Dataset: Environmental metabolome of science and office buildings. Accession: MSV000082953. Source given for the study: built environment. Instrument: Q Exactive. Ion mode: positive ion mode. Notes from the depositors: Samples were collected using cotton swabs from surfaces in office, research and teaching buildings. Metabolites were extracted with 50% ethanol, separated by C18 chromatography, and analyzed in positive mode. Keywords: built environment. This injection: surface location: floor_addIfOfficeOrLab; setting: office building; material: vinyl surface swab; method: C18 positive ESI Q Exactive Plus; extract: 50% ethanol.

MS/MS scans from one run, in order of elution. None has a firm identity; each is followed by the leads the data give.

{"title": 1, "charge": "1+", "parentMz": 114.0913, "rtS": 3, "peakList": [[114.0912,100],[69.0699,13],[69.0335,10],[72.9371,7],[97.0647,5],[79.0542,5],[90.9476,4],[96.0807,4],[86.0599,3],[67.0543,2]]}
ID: Ion formula C6H12NO+; adduct and structure open.
Assigned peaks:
  m/z 114.0912 C6H12NO+ (precursor)
  m/z 97.0647 C6H9O+ loss of NH3
  m/z 96.0807 C6H10N+ loss of H2O
  m/z 86.0599 C4H8NO+ loss of C2H4
  m/z 79.0542 C6H7+ loss of H2O + NH3
  m/z 69.0699 C5H9+ loss of CH3NO
  m/z 69.0335 C4H5O+ loss of C2H7N
  m/z 67.0543 C5H7+ loss of CH5NO
Ranked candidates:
  Aminocaproic acid, NCCCCCC(=O)O as [M+H-H2O]+ 0.30
  Caprolactam, OC1=NCCCCC1 as [M+H]+ 0.18
  5-amino-3-methylpentanoic acid, CC(CCN)CC(=O)O as [M+H-H2O]+ 0.04
  not listed 0.48

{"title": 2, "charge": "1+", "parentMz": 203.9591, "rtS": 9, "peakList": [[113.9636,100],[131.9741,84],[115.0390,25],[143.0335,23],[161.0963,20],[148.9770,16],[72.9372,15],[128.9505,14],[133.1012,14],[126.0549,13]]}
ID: Reads as iron adduct ion (FeC4H6NO5+).

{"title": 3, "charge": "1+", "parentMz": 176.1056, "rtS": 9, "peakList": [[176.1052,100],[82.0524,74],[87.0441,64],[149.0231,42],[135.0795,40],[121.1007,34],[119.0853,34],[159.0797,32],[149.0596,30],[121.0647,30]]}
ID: Neutral losses: NH3 to 159.0797. Small ions: 121.1007 C9H13+, 121.0647 C8H9O+, 119.0853 C9H11+.

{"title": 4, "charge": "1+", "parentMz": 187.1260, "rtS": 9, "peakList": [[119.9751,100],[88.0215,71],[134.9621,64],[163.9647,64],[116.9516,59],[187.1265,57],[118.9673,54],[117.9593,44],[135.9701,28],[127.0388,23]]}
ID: Likely inorganic or metal-containing ion. A better scan would help confirm this.

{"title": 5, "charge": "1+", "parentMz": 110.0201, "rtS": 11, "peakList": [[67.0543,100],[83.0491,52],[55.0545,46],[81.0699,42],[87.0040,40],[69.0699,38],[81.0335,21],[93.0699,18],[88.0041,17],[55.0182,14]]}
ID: Small ions: 55.0182 C3H3O+.

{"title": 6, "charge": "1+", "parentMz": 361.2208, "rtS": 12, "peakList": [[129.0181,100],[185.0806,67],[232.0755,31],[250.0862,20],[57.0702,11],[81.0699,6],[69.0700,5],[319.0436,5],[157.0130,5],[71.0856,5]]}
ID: [M+H]+ of C18H32O7, probably Tributyl citrate, CCCCOC(=O)CC(O)(CC(=O)OCCCC)C(=O)OCCCC. Class: Carboxylic acids and derivatives.
Assigned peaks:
  m/z 185.0806 C9H13O4+ loss of C9H20O3
  m/z 157.0130 C6H5O5+
  m/z 129.0181 C5H5O4+
  m/z 81.0699 C6H9+
  m/z 71.0856 C5H11+
  m/z 69.0700 C5H9+
  m/z 57.0702 C4H9+
Ranked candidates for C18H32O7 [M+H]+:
  Tributyl citrate, CCCCOC(=O)CC(O)(CC(=O)OCCCC)C(=O)OCCCC 0.79
  tris(2-methylpropyl) 2-hydroxypropane-1,2,3-tricarboxylate, CC(C)COC(=O)CC(O)(CC(=O)OCC(C)C)C(=O)OCC(C)C 0.05
  not listed 0.16

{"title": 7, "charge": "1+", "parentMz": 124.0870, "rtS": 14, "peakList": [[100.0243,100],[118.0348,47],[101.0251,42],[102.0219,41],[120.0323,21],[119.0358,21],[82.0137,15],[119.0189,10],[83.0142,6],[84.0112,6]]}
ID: Ion formula probably C6H10N3+. The call may need more than this one scan. Much of the strong signal is not assigned to this ion.

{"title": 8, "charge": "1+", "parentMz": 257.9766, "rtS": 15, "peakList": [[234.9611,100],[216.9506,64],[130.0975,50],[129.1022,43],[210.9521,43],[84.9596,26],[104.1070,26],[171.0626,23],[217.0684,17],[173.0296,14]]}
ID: Unknown.

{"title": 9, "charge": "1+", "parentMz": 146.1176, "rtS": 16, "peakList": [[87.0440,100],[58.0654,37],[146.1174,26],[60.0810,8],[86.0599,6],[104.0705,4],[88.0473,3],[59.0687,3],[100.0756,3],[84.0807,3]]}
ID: Tentatively Deoxycarnitine, C[N+](C)(C)CCCC(=O)O (C7H16NO2, [M]+).
Assigned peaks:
  m/z 146.1174 C7H16NO2+ (precursor)
  m/z 87.0440 C4H7O2+ loss of C3H9N
  m/z 86.0599 C4H8NO+ loss of C3H8O
  m/z 60.0810 C3H10N+ loss of C4H6O2
  m/z 58.0654 C3H8N+ loss of C4H8O2
Ranked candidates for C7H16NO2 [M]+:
  Deoxycarnitine, C[N+](C)(C)CCCC(=O)O 0.64
  Acetylcholine, CC(=O)OCC[N+](C)(C)C 0.16
  not listed 0.20

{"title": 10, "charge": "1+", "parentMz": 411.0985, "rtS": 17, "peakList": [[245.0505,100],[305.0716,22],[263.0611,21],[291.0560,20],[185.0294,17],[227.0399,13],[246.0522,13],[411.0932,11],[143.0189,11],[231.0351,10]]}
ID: Formula candidates: C15H24ClN2O7S+ (score 0.08, explains 100%).

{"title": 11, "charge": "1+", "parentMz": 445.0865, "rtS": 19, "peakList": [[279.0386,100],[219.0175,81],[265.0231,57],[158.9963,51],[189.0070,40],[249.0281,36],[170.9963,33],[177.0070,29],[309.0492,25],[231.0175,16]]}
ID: Neutral losses: C6H12O6 to 265.0231.

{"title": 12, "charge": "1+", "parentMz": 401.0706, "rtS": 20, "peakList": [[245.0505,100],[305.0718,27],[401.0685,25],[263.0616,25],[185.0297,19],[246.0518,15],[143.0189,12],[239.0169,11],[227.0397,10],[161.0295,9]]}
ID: Formula candidates: C13H19N2NaO9P+ (score 0.10, explains 93%). Neutral losses: C6H10O5 to 239.0169.

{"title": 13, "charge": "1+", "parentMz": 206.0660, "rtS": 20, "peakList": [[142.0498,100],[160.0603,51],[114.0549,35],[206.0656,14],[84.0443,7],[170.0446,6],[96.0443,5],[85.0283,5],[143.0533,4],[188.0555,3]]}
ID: Tentatively 2-(carboxymethylamino)pentanedioic acid, O=C(O)CCC(NCC(=O)O)C(=O)O (C7H11NO6, [M+H]+). Class: Carboxylic acids and derivatives.
Assigned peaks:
  m/z 206.0656 C7H12NO6+ (precursor)
  m/z 170.0446 C7H8NO4+ loss of 2 H2O
  m/z 160.0603 C6H10NO4+ loss of CH2O2
  m/z 142.0498 C6H8NO3+ loss of CH2O2 + H2O
  m/z 114.0549 C5H8NO2+ loss of C2H4O4
  m/z 96.0443 C5H6NO+ loss of C2H6O5
  m/z 85.0283 C4H5O2+ loss of C3H7NO4
  m/z 84.0443 C4H6NO+ loss of C3H6O5
Ranked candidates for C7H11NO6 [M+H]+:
  2-(carboxymethylamino)pentanedioic acid, O=C(O)CCC(NCC(=O)O)C(=O)O 0.56
  not listed 0.44

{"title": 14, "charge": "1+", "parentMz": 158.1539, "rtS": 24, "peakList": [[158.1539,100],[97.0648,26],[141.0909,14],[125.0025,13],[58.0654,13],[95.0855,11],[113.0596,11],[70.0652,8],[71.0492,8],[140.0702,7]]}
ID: Ion C9H20NO+, likely [M+H]+ of C9H19NO; structure open.

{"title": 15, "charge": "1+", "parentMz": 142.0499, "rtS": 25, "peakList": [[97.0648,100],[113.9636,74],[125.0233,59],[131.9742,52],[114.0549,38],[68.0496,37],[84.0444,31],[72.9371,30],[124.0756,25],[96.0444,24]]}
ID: Ion formula probably C6H8NO3+.

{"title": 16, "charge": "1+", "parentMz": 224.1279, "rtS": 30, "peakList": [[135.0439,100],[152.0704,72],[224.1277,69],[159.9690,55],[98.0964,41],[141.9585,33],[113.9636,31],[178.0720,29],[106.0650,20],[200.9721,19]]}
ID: Ion formula probably C12H18NO3+.
Assigned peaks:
  m/z 224.1277 C12H18NO3+ (precursor)
  m/z 152.0704 C8H10NO2+ loss of C4H8O
  m/z 135.0439 C8H7O2+ loss of C4H11NO
  m/z 106.0650 C7H8N+ loss of C5H10O3
  m/z 98.0964 C6H12N+ loss of C6H6O3

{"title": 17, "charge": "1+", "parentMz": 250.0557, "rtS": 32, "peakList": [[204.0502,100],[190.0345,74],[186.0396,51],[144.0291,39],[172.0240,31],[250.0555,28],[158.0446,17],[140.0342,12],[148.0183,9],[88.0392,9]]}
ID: Tentatively 2-(1,2-dicarboxyethylamino)butanedioic acid, O=C(O)CC(NC(CC(=O)O)C(=O)O)C(=O)O or a related isomer (C8H11NO8, [M+H]+). Class: Carboxylic acids and derivatives.
Assigned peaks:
  m/z 250.0555 C8H12NO8+ (precursor)
  m/z 204.0502 C7H10NO6+ loss of CH2O2
  m/z 190.0345 C6H8NO6+ loss of C2H4O2
  m/z 186.0396 C7H8NO5+ loss of CH2O2 + H2O
  m/z 172.0240 C6H6NO5+ loss of C2H6O3
  m/z 158.0446 C6H8NO4+ loss of C2H4O4
  m/z 144.0291 C5H6NO4+ loss of C3H6O4
  m/z 140.0342 C6H6NO3+ loss of C2H6O5
  m/z 88.0392 C3H6NO2+ loss of C5H6O6
Ranked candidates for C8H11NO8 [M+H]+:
  2-(1,2-dicarboxyethylamino)butanedioic acid, O=C(O)CC(NC(CC(=O)O)C(=O)O)C(=O)O 0.32
  2-[(2S)-2-amino-3-carboxypropanoyl]oxybutanedioic acid, NC(CC(=O)O)C(=O)OC(CC(=O)O)C(=O)O 0.05
  not listed 0.63

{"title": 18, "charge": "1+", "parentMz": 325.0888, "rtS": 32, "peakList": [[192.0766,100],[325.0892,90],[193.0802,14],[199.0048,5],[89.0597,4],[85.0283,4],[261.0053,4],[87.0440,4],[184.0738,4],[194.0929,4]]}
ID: Ion formula C13H18NaO8+; adduct and structure open. Another ion of the same compound would help confirm this.

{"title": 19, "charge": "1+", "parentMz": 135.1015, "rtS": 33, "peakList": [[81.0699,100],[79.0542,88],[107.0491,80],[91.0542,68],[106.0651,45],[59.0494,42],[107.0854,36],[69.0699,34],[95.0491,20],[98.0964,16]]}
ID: Ion C6H15O3+, likely [M+H]+ of C6H14O3; structure open.

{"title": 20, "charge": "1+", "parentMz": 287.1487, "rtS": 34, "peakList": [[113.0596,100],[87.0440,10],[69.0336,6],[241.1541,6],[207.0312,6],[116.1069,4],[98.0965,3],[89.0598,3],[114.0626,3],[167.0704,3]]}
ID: Tentatively C=C(C)C(=O)OCCOCCOCCOC(=O)C(=C)C or a related isomer (C14H22O6, [M+H]+).
Assigned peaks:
  m/z 113.0596 C6H9O2+ loss of C8H14O4
  m/z 87.0440 C4H7O2+
  m/z 69.0336 C4H5O+
Ranked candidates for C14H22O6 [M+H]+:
  C=C(C)C(=O)OCCOCCOCCOC(=O)C(=C)C 0.38
  not listed 0.62

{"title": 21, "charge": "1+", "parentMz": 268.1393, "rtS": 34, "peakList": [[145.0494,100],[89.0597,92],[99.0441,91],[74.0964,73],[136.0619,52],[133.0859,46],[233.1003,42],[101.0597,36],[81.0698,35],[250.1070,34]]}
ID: Ion formula probably C10H22NO7+. A better scan would help confirm this.
Assigned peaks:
  m/z 145.0494 C6H9O4+ loss of C4H13NO3
  m/z 133.0859 C6H13O3+ loss of C4H9NO4
  m/z 101.0597 C5H9O2+ loss of C5H13NO5
  m/z 99.0441 C5H7O2+ loss of C5H15NO5
  m/z 89.0597 C4H9O2+ loss of C6H13NO5
  m/z 81.0698 C6H9+ loss of C4H13NO7
  m/z 74.0964 C4H12N+ loss of C6H10O7

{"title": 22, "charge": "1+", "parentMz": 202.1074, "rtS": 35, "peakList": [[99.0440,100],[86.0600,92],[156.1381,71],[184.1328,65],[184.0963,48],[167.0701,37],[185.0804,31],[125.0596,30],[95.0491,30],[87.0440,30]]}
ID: Tentatively 4-(4-oxopentanoylamino)butanoic acid, CC(=O)CCC(=O)NCCCC(=O)O (C9H15NO4, [M+H]+).
Assigned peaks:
  m/z 185.0804 C9H13O4+ loss of NH3
  m/z 184.0963 C9H14NO3+ loss of H2O
  m/z 167.0701 C9H11O3+ loss of H2O + NH3
  m/z 125.0596 C7H9O2+ loss of C2H7NO2
  m/z 99.0440 C5H7O2+ loss of C4H9NO2
  m/z 95.0491 C6H7O+ loss of C3H9NO3
  m/z 87.0440 C4H7O2+ loss of C5H9NO2
  m/z 86.0600 C4H8NO+ loss of C5H8O3
Ranked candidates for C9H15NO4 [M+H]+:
  4-(4-oxopentanoylamino)butanoic acid, CC(=O)CCC(=O)NCCCC(=O)O 0.61
  not listed 0.39

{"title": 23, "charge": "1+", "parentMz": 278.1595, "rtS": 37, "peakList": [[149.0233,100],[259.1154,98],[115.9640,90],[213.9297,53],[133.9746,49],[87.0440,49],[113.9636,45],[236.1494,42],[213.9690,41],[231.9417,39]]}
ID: Ion formula C12H24NO6+; adduct and structure open. A better scan would help confirm this.

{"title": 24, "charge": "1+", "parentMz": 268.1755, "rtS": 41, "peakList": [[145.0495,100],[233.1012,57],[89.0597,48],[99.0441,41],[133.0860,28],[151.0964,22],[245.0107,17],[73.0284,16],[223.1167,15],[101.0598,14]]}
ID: Ion C11H26NO6+, likely [M+NH4]+ of C11H22O6; structure open.
Assigned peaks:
  m/z 223.1167 C9H19O6+ loss of C2H7N
  m/z 151.0964 C6H15O4+ loss of C5H11NO2
  m/z 145.0495 C6H9O4+ loss of C5H17NO2
  m/z 133.0860 C6H13O3+ loss of C5H13NO3
  m/z 101.0598 C5H9O2+ loss of C6H17NO4
  m/z 99.0441 C5H7O2+ loss of C6H19NO4
  m/z 89.0597 C4H9O2+ loss of C7H17NO4
  m/z 73.0284 C3H5O2+ loss of C8H21NO4

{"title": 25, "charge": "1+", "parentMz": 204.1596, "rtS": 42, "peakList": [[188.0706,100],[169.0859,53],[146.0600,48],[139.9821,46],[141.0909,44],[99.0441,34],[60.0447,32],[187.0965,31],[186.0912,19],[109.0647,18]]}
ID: Ion formula probably C10H22NO3+. The call may need more than this one scan. Much of the strong signal is not assigned to this ion.

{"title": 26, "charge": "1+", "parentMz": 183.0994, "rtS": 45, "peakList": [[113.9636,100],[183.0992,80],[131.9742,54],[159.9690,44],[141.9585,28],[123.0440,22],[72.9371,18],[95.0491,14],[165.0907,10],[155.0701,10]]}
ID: Ion formula probably C6H11N6O+. A better scan would help confirm this. Much of the strong signal is not assigned to this ion.

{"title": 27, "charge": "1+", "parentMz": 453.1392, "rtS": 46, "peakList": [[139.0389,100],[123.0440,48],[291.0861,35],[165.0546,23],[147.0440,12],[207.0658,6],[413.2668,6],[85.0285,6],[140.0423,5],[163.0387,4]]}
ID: Tentatively Catechin 7-O-glucopyranoside, OCC1OC(Oc2cc(O)c3c(c2)OC(c2ccc(O)c(O)c2)C(O)C3)C(O)C(O)C1O or a related isomer (C21H24O11, [M+H]+). Class: Flavonoids.
Assigned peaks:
  m/z 291.0861 C15H15O6+ loss of C6H10O5
  m/z 207.0658 C11H11O4+
  m/z 165.0546 C9H9O3+
  m/z 147.0440 C9H7O2+
  m/z 139.0389 C7H7O3+
  m/z 123.0440 C7H7O2+
  m/z 85.0285 C4H5O2+
Ranked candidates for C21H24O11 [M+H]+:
  Catechin 7-O-glucopyranoside, OCC1OC(Oc2cc(O)c3c(c2)OC(c2ccc(O)c(O)c2)C(O)C3)C(O)C(O)C1O 0.50
  Catechin-5-O-glucoside, OCC1OC(Oc2cc(O)cc3c2CC(O)C(c2ccc(O)c(O)c2)O3)C(O)C(O)C1O 0.17
  Catechin 4'-O-glucopyranoside, OCC1OC(Oc2ccc(C3Oc4cc(O)cc(O)c4CC3O)cc2O)C(O)C(O)C1O 0.07
  Catechin 3'-glucoside, OCC1OC(Oc2cc(C3Oc4cc(O)cc(O)c4CC3O)ccc2O)C(O)C(O)C1O 0.05
  not listed 0.21

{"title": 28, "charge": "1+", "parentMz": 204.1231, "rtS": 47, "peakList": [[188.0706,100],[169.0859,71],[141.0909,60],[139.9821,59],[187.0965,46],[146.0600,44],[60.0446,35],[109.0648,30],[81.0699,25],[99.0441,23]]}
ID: Ion formula C9H18NO4+; adduct and structure open.
Assigned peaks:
  m/z 187.0965 C9H15O4+ loss of NH3
  m/z 169.0859 C9H13O3+ loss of H2O + NH3
  m/z 141.0909 C8H13O2+ loss of CH5NO2
  m/z 109.0648 C7H9O+ loss of C2H9NO3
  m/z 99.0441 C5H7O2+ loss of C4H11NO2
  m/z 81.0699 C6H9+ loss of C3H9NO4

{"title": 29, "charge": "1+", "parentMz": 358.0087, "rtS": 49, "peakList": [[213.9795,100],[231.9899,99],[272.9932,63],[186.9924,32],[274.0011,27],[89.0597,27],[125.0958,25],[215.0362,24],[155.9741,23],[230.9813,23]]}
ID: Reads as iron adduct ion (FeC11H14N2O8+).

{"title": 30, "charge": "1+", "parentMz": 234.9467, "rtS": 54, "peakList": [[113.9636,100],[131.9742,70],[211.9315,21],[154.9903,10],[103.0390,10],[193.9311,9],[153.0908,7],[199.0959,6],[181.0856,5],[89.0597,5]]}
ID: Reads as iron adduct ion (FeC4H7N2O4S+).

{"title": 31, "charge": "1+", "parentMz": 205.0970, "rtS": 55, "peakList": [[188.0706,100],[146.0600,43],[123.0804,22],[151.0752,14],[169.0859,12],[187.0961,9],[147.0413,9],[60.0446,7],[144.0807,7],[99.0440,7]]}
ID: [M+H]+ of C11H12N2O2, probably Tryptophan, NC(Cc1c[nH]c2ccccc12)C(=O)O.
Assigned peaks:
  m/z 188.0706 C11H10NO2+ loss of NH3
  m/z 151.0752 C9H11O2+ loss of C2H2N2
  m/z 146.0600 C9H8NO+ loss of C2H5NO
  m/z 144.0807 C10H10N+ loss of CH3NO2
  m/z 123.0804 C8H11O+ loss of C3H2N2O
  m/z 99.0440 C5H7O2+ loss of C6H6N2
  m/z 60.0446 C2H6NO+ loss of C9H7NO
Ranked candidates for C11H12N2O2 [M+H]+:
  Tryptophan, NC(Cc1c[nH]c2ccccc12)C(=O)O 0.77
  2-(1H-indol-3-ylmethylamino)acetic acid, O=C(O)CNCc1c[nH]c2ccccc12 0.06
  not listed 0.17

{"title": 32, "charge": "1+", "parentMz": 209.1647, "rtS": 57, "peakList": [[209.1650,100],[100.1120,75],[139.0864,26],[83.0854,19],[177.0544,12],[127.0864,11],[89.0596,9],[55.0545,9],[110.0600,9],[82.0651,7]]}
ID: Ion formula probably C12H21N2O+.
Assigned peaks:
  m/z 209.1650 C12H21N2O+ (precursor)
  m/z 139.0864 C7H11N2O+ loss of C5H10
  m/z 127.0864 C6H11N2O+ loss of C6H10
  m/z 110.0600 C6H8NO+ loss of C6H13N
  m/z 100.1120 C6H14N+ loss of C6H7NO
  m/z 83.0854 C6H11+ loss of C6H10N2O
  m/z 82.0651 C5H8N+ loss of C7H13NO
  m/z 55.0545 C4H7+ loss of C8H14N2O

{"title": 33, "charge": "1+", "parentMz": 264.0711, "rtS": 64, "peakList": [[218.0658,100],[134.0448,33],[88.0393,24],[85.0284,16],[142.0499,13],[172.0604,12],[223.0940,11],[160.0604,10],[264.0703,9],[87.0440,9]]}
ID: Tentatively 2-[bis(carboxymethyl)amino]pentanedioic acid, O=C(O)CCC(C(=O)O)N(CC(=O)O)CC(=O)O (C9H13NO8, [M+H]+). Class: Carboxylic acids and derivatives.
Assigned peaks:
  m/z 264.0703 C9H14NO8+ (precursor)
  m/z 218.0658 C8H12NO6+ loss of CH2O2
  m/z 172.0604 C7H10NO4+ loss of C2H4O4
  m/z 160.0604 C6H10NO4+ loss of C3H4O4
  m/z 142.0499 C6H8NO3+ loss of C3H6O5
  m/z 134.0448 C4H8NO4+ loss of C5H6O4
  m/z 88.0393 C3H6NO2+ loss of C6H8O6
  m/z 87.0440 C4H7O2+ loss of C5H7NO6
  m/z 85.0284 C4H5O2+ loss of C5H9NO6
Ranked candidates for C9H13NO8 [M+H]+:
  2-[bis(carboxymethyl)amino]pentanedioic acid, O=C(O)CCC(C(=O)O)N(CC(=O)O)CC(=O)O 0.52
  2-[bis(formyloxymethyl)amino]pentanedioic acid, O=COCN(COC=O)C(CCC(=O)O)C(=O)O 0.05
  not listed 0.43

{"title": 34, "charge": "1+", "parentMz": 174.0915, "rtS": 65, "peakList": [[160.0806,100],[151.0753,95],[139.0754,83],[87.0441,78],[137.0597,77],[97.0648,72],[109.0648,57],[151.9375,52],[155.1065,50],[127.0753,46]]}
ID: No annotation.
